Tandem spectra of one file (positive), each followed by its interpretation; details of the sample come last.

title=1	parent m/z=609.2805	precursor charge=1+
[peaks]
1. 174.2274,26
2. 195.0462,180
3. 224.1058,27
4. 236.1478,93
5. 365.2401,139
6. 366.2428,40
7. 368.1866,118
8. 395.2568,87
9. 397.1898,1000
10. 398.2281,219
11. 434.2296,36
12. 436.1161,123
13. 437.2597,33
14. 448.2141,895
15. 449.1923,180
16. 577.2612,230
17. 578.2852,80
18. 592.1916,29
[M+H]+ of C33H40N2O9; best candidate, uncertain: Reserpine, COC(=O)C1C2CC3c4[nH]c5cc(OC)ccc5c4CCN3CC2CC(OC(=O)c2cc(OC)c(OC)c(OC)c2)C1OC. A better scan would help confirm this. Confidence 0.52. Eluted at 2862 s. Energy setting: 35.
Structure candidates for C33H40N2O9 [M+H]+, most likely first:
- Reserpine, COC(=O)C1C2CC3c4[nH]c5cc(OC)ccc5c4CCN3CC2CC(OC(=O)c2cc(OC)c(OC)c(OC)c2)C1OC: 0.52
- Methoserpidine, COC(=O)C1C2CC3c4[nH]c5ccc(OC)cc5c4CCN3CC2CC(OC(=O)c2cc(OC)c(OC)c(OC)c2)C1OC: 0.16
- COC(=O)C1C2CC3c4[nH]c5cc(CO)ccc5c4CCN3CC2CC(OC(=O)c2cc(OC)c(OC)c(OC)c2)C1OC: 0.03
- none of these: 0.29
Peak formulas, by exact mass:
- 448.2141 = C27H30NO5+
- 397.1898 = C26H25N2O2+
- 368.1866 = C22H26NO4+
- 236.1478 = C10H22NO5+

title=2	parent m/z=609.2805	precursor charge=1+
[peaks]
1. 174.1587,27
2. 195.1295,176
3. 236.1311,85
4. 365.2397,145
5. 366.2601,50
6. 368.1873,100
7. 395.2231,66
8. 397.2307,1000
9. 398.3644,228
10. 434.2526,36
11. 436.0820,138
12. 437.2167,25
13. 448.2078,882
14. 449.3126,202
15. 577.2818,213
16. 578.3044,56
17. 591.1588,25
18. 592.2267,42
Tentative composition C33H41N2O9+. A better scan would help confirm this. Eluted at 2858 s. Energy setting: 35.

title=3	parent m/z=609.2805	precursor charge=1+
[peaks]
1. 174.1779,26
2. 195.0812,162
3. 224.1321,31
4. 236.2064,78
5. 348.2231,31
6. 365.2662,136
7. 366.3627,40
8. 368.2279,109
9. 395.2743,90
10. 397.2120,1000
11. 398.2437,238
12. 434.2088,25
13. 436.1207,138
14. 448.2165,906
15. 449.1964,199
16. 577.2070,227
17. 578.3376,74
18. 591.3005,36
Tentative composition C33H41N2O9+. Confidence 0.65. Eluted at 2853 s. Energy setting: 35.
Structure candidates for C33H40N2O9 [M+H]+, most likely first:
- Methoserpidine, COC(=O)C1C2CC3c4[nH]c5ccc(OC)cc5c4CCN3CC2CC(OC(=O)c2cc(OC)c(OC)c(OC)c2)C1OC: 0.31
- Reserpine, COC(=O)C1C2CC3c4[nH]c5cc(OC)ccc5c4CCN3CC2CC(OC(=O)c2cc(OC)c(OC)c(OC)c2)C1OC: 0.14
- none of these: 0.55
Peak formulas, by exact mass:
- 449.1964 = C27H29O6+
- 397.2120 = C23H29N2O4+
- 395.2743 = C30H35+
- 195.0812 = C14H11O+

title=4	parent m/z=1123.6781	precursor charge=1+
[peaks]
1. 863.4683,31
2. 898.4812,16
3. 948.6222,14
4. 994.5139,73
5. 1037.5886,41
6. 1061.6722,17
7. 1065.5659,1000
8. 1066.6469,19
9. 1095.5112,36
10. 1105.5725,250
Tentative composition C60H92N8NaO11+. A better scan would help confirm this. Some main peaks are unassigned, so the spectrum may be mixed. Eluted at 2854 s. Energy setting: 35.

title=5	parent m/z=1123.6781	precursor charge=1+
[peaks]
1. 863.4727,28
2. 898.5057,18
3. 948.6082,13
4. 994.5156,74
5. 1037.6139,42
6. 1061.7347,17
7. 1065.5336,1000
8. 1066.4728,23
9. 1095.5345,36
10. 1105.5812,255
Tentative composition C60H92N8NaO11+. A better scan would help confirm this. Some main peaks are unassigned, so the spectrum may be mixed. Eluted at 2849 s. Energy setting: 35.

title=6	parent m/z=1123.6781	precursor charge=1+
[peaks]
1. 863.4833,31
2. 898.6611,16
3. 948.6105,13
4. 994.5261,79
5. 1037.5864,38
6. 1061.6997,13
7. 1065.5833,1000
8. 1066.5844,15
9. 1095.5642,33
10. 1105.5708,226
Tentative composition C60H92N8NaO11+. A better scan would help confirm this. Some main peaks are unassigned, so the spectrum may be mixed. Eluted at 2855 s. Energy setting: 35.

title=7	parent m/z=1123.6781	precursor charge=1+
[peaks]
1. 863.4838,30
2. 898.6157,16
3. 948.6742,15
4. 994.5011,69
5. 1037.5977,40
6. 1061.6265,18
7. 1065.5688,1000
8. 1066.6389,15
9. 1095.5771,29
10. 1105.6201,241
Tentative composition C60H92N8NaO11+. A better scan would help confirm this. Some main peaks are unassigned, so the spectrum may be mixed. Eluted at 2863 s. Energy setting: 35.

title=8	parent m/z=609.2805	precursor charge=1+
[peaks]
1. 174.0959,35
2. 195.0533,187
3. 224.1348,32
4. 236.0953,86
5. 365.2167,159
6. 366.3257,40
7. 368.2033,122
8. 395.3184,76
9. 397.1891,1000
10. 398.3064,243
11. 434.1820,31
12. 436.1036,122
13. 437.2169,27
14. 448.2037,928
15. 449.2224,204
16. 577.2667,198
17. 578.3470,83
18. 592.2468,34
[M+H]+ of C33H40N2O9; best candidate, uncertain: Reserpine, COC(=O)C1C2CC3c4[nH]c5cc(OC)ccc5c4CCN3CC2CC(OC(=O)c2cc(OC)c(OC)c(OC)c2)C1OC. Confidence 0.62. Eluted at 2846 s. Energy setting: 35.
Structure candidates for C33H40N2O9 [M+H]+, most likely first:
- Reserpine, COC(=O)C1C2CC3c4[nH]c5cc(OC)ccc5c4CCN3CC2CC(OC(=O)c2cc(OC)c(OC)c(OC)c2)C1OC: 0.62
- Methoserpidine, COC(=O)C1C2CC3c4[nH]c5ccc(OC)cc5c4CCN3CC2CC(OC(=O)c2cc(OC)c(OC)c(OC)c2)C1OC: 0.24
- none of these: 0.14
Peak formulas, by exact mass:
- 449.2224 = C30H29N2O2+
- 436.1036 = C23H18NO8+
- 365.2167 = C17H33O8+

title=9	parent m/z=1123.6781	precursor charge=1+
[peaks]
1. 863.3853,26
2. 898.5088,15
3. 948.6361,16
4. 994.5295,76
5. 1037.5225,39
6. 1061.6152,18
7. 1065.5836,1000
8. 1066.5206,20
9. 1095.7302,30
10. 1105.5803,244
Tentative composition C60H92N8NaO11+. A better scan would help confirm this. Some main peaks are unassigned, so the spectrum may be mixed. Eluted at 2842 s. Energy setting: 35.

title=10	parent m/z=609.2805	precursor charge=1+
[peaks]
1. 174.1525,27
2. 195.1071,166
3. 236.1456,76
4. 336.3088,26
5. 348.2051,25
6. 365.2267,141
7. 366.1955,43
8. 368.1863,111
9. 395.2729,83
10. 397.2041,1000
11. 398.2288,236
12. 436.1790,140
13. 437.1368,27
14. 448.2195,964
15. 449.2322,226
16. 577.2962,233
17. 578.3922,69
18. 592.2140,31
[M+H]+ of C33H40N2O9; best candidate, uncertain: Reserpine, COC(=O)C1C2CC3c4[nH]c5cc(OC)ccc5c4CCN3CC2CC(OC(=O)c2cc(OC)c(OC)c(OC)c2)C1OC. A better scan would help confirm this. Confidence 0.58. Eluted at 2847 s. Energy setting: 35.
Structure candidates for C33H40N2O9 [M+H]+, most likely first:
- Reserpine, COC(=O)C1C2CC3c4[nH]c5cc(OC)ccc5c4CCN3CC2CC(OC(=O)c2cc(OC)c(OC)c(OC)c2)C1OC: 0.58
- Methoserpidine, COC(=O)C1C2CC3c4[nH]c5ccc(OC)cc5c4CCN3CC2CC(OC(=O)c2cc(OC)c(OC)c(OC)c2)C1OC: 0.16
- none of these: 0.26
Peak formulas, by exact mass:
- 436.1790 = C25H26NO6+
- 368.1863 = C22H26NO4+
- 236.1456 = C17H18N+

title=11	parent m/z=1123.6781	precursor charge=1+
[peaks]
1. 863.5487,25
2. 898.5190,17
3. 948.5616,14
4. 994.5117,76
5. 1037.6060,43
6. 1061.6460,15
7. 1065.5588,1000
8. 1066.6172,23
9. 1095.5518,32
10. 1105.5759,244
Tentative composition C60H92N8NaO11+. A better scan would help confirm this. Some main peaks are unassigned, so the spectrum may be mixed. Eluted at 2848 s. Energy setting: 35.

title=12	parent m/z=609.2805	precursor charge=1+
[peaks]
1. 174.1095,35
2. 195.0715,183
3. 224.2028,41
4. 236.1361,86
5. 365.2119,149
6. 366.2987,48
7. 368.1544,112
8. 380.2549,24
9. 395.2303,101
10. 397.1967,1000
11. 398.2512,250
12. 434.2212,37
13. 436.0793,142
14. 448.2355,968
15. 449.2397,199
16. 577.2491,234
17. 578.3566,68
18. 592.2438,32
[M+H]+ of C33H40N2O9; best candidate, uncertain: Reserpine, COC(=O)C1C2CC3c4[nH]c5cc(OC)ccc5c4CCN3CC2CC(OC(=O)c2cc(OC)c(OC)c(OC)c2)C1OC. A better scan would help confirm this. Confidence 0.58. Eluted at 2856 s. Energy setting: 35.
Structure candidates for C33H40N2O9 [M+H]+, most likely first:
- Reserpine, COC(=O)C1C2CC3c4[nH]c5cc(OC)ccc5c4CCN3CC2CC(OC(=O)c2cc(OC)c(OC)c(OC)c2)C1OC: 0.58
- Methoserpidine, COC(=O)C1C2CC3c4[nH]c5ccc(OC)cc5c4CCN3CC2CC(OC(=O)c2cc(OC)c(OC)c(OC)c2)C1OC: 0.15
- none of these: 0.27
Peak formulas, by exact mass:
- 577.2491 = C32H37N2O8+ loss of CH4O
- 365.2119 = C24H29O3+
- 224.2028 = C14H26NO+

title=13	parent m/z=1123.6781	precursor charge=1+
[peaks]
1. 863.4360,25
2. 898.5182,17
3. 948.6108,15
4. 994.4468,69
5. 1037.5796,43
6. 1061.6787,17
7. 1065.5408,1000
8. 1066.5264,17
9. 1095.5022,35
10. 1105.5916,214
Tentative composition C60H92N8NaO11+. A better scan would help confirm this. Some main peaks are unassigned, so the spectrum may be mixed. Eluted at 2846 s. Energy setting: 35.

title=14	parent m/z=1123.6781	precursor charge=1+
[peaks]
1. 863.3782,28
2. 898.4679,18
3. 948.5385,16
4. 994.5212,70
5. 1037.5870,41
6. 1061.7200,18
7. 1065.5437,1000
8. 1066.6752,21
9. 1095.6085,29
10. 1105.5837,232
Tentative composition C60H92N8NaO11+. A better scan would help confirm this. Some main peaks are unassigned, so the spectrum may be mixed. Eluted at 2851 s. Energy setting: 35.

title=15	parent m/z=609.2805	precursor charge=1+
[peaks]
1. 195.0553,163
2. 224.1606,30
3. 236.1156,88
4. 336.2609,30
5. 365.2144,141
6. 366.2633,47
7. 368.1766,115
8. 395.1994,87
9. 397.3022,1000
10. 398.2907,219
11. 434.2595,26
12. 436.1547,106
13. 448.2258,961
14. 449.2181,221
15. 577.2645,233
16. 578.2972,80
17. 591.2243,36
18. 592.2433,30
Tentative composition C33H41N2O9+. A better scan would help confirm this. Confidence 0.85. Eluted at 2861 s. Energy setting: 35.
Peak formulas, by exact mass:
- 448.2258 = C31H30NO2+
- 195.0553 = C12H7N2O+

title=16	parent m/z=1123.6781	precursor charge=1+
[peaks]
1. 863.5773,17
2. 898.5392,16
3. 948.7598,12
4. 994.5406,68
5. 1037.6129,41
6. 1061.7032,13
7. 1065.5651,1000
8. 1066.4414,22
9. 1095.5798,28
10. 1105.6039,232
Tentative composition C60H92N8NaO11+. A better scan would help confirm this. Some main peaks are unassigned, so the spectrum may be mixed. Eluted at 2843 s. Energy setting: 35.

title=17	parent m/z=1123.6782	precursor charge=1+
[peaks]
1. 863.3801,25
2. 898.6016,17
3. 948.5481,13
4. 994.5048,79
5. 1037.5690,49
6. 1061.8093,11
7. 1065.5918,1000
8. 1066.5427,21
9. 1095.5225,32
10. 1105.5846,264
Tentatively Aureobasidin A, CCC(C)C1NC(=O)C2CCCN2C(=O)C(Cc2ccccc2)N(C)C(=O)C(Cc2ccccc2)NC(=O)C(C(C)C)N(C)C(=O)C(C(C)CC)OC(=O)C(C(C)(C)O)N(C)C(=O)C(CC(C)C)NC(=O)C(C(C)C)N(C)C1=O or a related isomer (C60H92N8O11, [M+Na]+). A better scan would help confirm this. Confidence 0.67. Eluted at 2860 s. Energy setting: 35.
Structure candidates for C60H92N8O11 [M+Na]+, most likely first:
- Aureobasidin A, CCC(C)C1NC(=O)C2CCCN2C(=O)C(Cc2ccccc2)N(C)C(=O)C(Cc2ccccc2)NC(=O)C(C(C)C)N(C)C(=O)C(C(C)CC)OC(=O)C(C(C)(C)O)N(C)C(=O)C(CC(C)C)NC(=O)C(C(C)C)N(C)C1=O: 0.14
- none of these: 0.86
Peak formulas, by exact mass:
- 1065.5918 = C56H82N8NaO11+ loss of C4H10
- 1037.5690 = C54H78N8NaO11+ loss of C6H14

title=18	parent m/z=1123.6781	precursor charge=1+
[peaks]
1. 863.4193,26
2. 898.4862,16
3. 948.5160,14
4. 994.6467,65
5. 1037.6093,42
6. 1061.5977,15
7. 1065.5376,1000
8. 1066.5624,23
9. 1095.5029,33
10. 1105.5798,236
Tentative composition C60H92N8NaO11+. A better scan would help confirm this. Some main peaks are unassigned, so the spectrum may be mixed. Eluted at 2858 s. Energy setting: 35.

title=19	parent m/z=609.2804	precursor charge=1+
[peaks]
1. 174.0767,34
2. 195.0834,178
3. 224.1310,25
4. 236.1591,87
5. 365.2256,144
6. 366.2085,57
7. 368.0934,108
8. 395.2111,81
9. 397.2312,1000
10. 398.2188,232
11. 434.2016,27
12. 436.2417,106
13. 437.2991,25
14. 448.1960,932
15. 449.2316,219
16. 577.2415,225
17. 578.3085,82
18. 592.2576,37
[M+H]+ of C33H40N2O9; best candidate, uncertain: Reserpine, COC(=O)C1C2CC3c4[nH]c5cc(OC)ccc5c4CCN3CC2CC(OC(=O)c2cc(OC)c(OC)c(OC)c2)C1OC. A better scan would help confirm this. Confidence 0.52. Eluted at 2841 s. Energy setting: 35.
Structure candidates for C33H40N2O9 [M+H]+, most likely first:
- Reserpine, COC(=O)C1C2CC3c4[nH]c5cc(OC)ccc5c4CCN3CC2CC(OC(=O)c2cc(OC)c(OC)c(OC)c2)C1OC: 0.52
- Methoserpidine, COC(=O)C1C2CC3c4[nH]c5ccc(OC)cc5c4CCN3CC2CC(OC(=O)c2cc(OC)c(OC)c(OC)c2)C1OC: 0.21
- none of these: 0.27
Peak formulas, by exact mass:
- 448.1960 = C23H30NO8+
- 398.2188 = C20H32NO7+
- 395.2111 = C27H27N2O+
- 366.2085 = C23H28NO3+

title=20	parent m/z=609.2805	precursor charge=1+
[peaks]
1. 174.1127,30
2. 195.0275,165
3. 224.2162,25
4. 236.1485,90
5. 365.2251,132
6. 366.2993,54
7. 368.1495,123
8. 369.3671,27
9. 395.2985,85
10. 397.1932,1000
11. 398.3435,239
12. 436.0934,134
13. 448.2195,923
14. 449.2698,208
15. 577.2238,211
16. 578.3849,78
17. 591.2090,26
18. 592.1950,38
[M+H]+ of C33H40N2O9; best candidate, uncertain: Reserpine, COC(=O)C1C2CC3c4[nH]c5cc(OC)ccc5c4CCN3CC2CC(OC(=O)c2cc(OC)c(OC)c(OC)c2)C1OC. A better scan would help confirm this. Confidence 0.51. Eluted at 2844 s. Energy setting: 35.
Structure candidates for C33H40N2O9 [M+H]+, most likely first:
- Reserpine, COC(=O)C1C2CC3c4[nH]c5cc(OC)ccc5c4CCN3CC2CC(OC(=O)c2cc(OC)c(OC)c(OC)c2)C1OC: 0.51
- Methoserpidine, COC(=O)C1C2CC3c4[nH]c5ccc(OC)cc5c4CCN3CC2CC(OC(=O)c2cc(OC)c(OC)c(OC)c2)C1OC: 0.12
- none of these: 0.37
Peak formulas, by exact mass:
- 449.2698 = C29H37O4+
- 368.1495 = C21H22NO5+
- 236.1485 = C10H22NO5+
- 195.0275 = C9H7O5+

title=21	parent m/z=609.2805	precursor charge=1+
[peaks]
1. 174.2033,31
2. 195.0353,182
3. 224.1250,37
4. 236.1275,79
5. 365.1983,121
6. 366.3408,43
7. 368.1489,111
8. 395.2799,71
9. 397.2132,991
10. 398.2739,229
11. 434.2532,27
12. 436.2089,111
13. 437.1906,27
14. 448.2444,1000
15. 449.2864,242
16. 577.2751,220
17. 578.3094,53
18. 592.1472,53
[M+H]+ of C33H40N2O9; best candidate, uncertain: Reserpine, COC(=O)C1C2CC3c4[nH]c5cc(OC)ccc5c4CCN3CC2CC(OC(=O)c2cc(OC)c(OC)c(OC)c2)C1OC. Class: Corynanthean-type alkaloids. Confidence 0.56. Eluted at 2843 s. Energy setting: 35.
Structure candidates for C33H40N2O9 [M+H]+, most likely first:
- Reserpine, COC(=O)C1C2CC3c4[nH]c5cc(OC)ccc5c4CCN3CC2CC(OC(=O)c2cc(OC)c(OC)c(OC)c2)C1OC: 0.56
- Methoserpidine, COC(=O)C1C2CC3c4[nH]c5ccc(OC)cc5c4CCN3CC2CC(OC(=O)c2cc(OC)c(OC)c(OC)c2)C1OC: 0.22
- none of these: 0.22
Peak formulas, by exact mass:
- 368.1489 = C21H22NO5+
- 236.1275 = C13H18NO3+

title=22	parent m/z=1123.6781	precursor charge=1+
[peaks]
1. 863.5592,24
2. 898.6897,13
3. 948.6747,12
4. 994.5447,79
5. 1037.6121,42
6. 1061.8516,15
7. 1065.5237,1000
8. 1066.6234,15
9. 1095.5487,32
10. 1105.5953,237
Tentative composition C60H92N8NaO11+. A better scan would help confirm this. Some main peaks are unassigned, so the spectrum may be mixed. Eluted at 2857 s. Energy setting: 35.

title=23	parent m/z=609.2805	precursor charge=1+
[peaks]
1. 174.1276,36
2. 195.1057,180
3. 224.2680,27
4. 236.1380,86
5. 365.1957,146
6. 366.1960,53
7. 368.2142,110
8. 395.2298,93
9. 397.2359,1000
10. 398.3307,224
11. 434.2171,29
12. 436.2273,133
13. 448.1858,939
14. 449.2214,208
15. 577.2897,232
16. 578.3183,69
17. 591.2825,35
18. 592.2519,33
[M+H]+ of C33H40N2O9; best candidate, uncertain: Reserpine, COC(=O)C1C2CC3c4[nH]c5cc(OC)ccc5c4CCN3CC2CC(OC(=O)c2cc(OC)c(OC)c(OC)c2)C1OC. A better scan would help confirm this. Confidence 0.51. Eluted at 2855 s. Energy setting: 35.
Structure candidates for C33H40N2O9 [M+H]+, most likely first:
- Reserpine, COC(=O)C1C2CC3c4[nH]c5cc(OC)ccc5c4CCN3CC2CC(OC(=O)c2cc(OC)c(OC)c(OC)c2)C1OC: 0.51
- Methoserpidine, COC(=O)C1C2CC3c4[nH]c5ccc(OC)cc5c4CCN3CC2CC(OC(=O)c2cc(OC)c(OC)c(OC)c2)C1OC: 0.11
- COC(=O)C1C2CC3c4[nH]c5cc(CO)ccc5c4CCN3CC2CC(OC(=O)c2cc(OC)c(OC)c(OC)c2)C1OC: 0.03
- none of these: 0.35
Peak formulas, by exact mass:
- 436.2273 = C30H30NO2+
- 365.1957 = C20H29O6+

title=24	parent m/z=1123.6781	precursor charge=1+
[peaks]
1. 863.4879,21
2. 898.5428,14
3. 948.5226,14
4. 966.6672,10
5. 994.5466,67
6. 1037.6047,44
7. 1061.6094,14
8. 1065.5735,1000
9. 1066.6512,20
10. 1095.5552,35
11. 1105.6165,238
Tentative composition C60H92N8NaO11+. A better scan would help confirm this. Some main peaks are unassigned, so the spectrum may be mixed. Eluted at 2840 s. Energy setting: 35.

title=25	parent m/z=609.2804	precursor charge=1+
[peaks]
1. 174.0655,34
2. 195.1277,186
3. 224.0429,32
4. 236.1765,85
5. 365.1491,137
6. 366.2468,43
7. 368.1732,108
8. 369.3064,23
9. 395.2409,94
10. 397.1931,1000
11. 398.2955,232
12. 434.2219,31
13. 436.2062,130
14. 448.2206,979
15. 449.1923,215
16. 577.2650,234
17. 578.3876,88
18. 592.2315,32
[M+H]+ of C33H40N2O9; probably Reserpine, COC(=O)C1C2CC3c4[nH]c5cc(OC)ccc5c4CCN3CC2CC(OC(=O)c2cc(OC)c(OC)c(OC)c2)C1OC or a near isomer. A better scan would help confirm this. Confidence 0.76. Eluted at 2849 s. Energy setting: 35.
Structure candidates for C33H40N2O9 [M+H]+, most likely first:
- Reserpine, COC(=O)C1C2CC3c4[nH]c5cc(OC)ccc5c4CCN3CC2CC(OC(=O)c2cc(OC)c(OC)c(OC)c2)C1OC: 0.40
- Methoserpidine, COC(=O)C1C2CC3c4[nH]c5ccc(OC)cc5c4CCN3CC2CC(OC(=O)c2cc(OC)c(OC)c(OC)c2)C1OC: 0.12
- none of these: 0.48
Peak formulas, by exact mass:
- 365.1491 = C21H21N2O4+

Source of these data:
Study organism: Cucurbita maxima
Mass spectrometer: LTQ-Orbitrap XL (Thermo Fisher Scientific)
Run details: isolate: KDRI2022_SE67_CM0001; treatment: raw; organism: Cucurbita maxima; tissue: fruit
Data set: LC-MS analysis of boiled squash
Repository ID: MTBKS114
